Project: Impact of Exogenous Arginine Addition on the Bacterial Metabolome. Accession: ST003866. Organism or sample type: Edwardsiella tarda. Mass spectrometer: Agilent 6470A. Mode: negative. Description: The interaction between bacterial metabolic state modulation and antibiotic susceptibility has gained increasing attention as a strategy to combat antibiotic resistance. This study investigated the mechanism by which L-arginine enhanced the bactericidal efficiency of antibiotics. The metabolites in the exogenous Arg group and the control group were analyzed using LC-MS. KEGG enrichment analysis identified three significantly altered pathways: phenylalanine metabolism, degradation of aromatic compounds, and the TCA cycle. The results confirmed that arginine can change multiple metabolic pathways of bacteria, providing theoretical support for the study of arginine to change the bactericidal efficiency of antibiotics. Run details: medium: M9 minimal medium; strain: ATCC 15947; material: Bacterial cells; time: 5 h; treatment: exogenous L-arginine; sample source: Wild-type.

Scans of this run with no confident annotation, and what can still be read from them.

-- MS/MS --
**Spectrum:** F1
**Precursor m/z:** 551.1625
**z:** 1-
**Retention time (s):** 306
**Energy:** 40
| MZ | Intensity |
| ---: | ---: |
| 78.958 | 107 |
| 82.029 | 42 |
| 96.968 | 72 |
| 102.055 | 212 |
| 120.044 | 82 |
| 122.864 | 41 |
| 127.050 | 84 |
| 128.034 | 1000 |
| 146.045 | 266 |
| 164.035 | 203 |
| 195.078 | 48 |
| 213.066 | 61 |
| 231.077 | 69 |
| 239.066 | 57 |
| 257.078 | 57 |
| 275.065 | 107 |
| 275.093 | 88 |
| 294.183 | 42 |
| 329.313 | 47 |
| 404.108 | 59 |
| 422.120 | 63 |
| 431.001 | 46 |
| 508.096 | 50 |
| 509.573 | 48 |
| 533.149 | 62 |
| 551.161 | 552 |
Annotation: Likely formula C23H28N4O12 ([M-H]-, ion C23H27N4O12-).
Annotated peaks: 551.161 C23H27N4O12- (precursor); 533.149 C23H25N4O11- loss of H2O; 422.120 C18H20N3O9-; 404.108 C18H18N3O8-; 275.065 C13H11N2O5-; 239.066 C10H11N2O5-; 231.077 C12H11N2O3-; 213.066 C12H9N2O2-; 164.035 C8H6NO3-; 146.045 C5H8NO4-; 128.034 C5H6NO3-; 127.050 C5H7N2O2-; 120.044 C7H6NO-; 102.055 C4H8NO2-; 82.029 C4H4NO-
Structure candidates for C23H28N4O12 [M-H]-, most likely first: O=CNc1ccc(C(=O)NC(CCC(=O)NC(CCC(=O)NC(CCC(=O)O)C(=O)O)C(=O)O)C(=O)O)cc1 (in silico): 0.14; something else: 0.86

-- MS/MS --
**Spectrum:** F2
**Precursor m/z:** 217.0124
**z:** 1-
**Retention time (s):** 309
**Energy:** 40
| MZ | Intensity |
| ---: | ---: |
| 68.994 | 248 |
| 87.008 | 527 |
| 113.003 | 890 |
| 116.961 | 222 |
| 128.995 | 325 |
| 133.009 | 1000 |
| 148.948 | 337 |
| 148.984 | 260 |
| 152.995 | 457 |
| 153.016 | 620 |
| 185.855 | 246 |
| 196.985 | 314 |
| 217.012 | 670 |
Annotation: Best ion formula, uncertain: C6H5F4O4-. The spectrum may be mixed.
Annotated peaks: 217.012 C6H5F4O4- (precursor); 153.016 C5H4F3O2- loss of CHFO2; 152.995 C5HF4O- loss of CH2O2 + H2O; 68.994 CF3-

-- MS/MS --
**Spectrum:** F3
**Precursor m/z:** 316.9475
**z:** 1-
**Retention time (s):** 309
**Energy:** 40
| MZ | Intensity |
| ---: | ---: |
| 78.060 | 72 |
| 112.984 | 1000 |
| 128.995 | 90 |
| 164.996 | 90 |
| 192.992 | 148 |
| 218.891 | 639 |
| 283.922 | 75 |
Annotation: Likely inorganic or metal-containing ion.

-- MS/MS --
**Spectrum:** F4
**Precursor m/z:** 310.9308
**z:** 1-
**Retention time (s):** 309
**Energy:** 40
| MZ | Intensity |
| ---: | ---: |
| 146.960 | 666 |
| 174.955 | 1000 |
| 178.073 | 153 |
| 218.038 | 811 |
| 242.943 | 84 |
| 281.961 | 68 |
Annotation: Likely inorganic or metal-containing ion.

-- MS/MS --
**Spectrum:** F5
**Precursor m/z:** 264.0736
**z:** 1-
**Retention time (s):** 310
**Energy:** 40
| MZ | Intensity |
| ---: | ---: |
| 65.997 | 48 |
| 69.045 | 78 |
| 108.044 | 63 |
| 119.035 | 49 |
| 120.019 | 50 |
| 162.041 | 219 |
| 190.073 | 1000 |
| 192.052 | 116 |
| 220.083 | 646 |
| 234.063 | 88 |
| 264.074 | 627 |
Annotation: Likely formula C10H11N5O4 ([M-H]-, ion C10H10N5O4-). Class: Pteridines and derivatives.
Annotated peaks: 264.074 C10H10N5O4- (precursor); 234.063 C9H8N5O3- loss of CH2O; 220.083 C9H10N5O2- loss of CO2; 192.052 C7H6N5O2- loss of C3H4O2; 190.073 C8H8N5O- loss of C2H2O3; 162.041 C6H4N5O-; 108.044 C6H6NO-; 69.045 C3H5N2-; 65.997 C3NO-

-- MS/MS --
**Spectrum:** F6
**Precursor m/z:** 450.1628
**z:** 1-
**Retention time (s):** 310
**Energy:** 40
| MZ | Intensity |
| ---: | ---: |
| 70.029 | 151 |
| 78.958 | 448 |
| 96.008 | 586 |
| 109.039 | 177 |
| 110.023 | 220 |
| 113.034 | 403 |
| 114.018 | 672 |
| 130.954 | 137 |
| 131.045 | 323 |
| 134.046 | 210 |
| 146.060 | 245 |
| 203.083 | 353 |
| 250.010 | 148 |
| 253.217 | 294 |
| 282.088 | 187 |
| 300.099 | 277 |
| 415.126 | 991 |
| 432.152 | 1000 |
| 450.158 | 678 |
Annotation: Tentative formulas, best first: C17H29N3O9P-, score 0.28. Mass differences fit H2O to 432.152, H2O + NH3 to 415.126.

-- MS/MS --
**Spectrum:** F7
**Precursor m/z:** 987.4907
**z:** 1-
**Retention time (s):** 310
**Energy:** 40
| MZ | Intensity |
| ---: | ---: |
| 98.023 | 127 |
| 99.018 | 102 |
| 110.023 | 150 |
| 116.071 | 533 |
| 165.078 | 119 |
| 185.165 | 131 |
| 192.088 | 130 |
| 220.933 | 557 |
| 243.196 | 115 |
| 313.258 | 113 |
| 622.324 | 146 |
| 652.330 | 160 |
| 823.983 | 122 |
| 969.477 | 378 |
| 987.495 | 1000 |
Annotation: Mass differences fit H2O to 969.477.

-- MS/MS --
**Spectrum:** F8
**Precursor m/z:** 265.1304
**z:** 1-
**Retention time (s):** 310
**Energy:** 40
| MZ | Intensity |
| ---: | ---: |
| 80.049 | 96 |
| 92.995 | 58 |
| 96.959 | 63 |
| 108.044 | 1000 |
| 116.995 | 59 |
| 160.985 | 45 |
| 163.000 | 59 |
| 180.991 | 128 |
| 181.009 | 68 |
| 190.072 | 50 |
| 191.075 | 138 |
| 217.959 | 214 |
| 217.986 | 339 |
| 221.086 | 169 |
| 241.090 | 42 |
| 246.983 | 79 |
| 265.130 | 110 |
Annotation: Best ion formula, uncertain: C11H22ClN2O3-. This ion alone may not settle the call. The spectrum may be mixed.
Annotated peaks: 265.130 C11H22ClN2O3- (precursor); 108.044 C6H6NO-; 80.049 C5H6N-
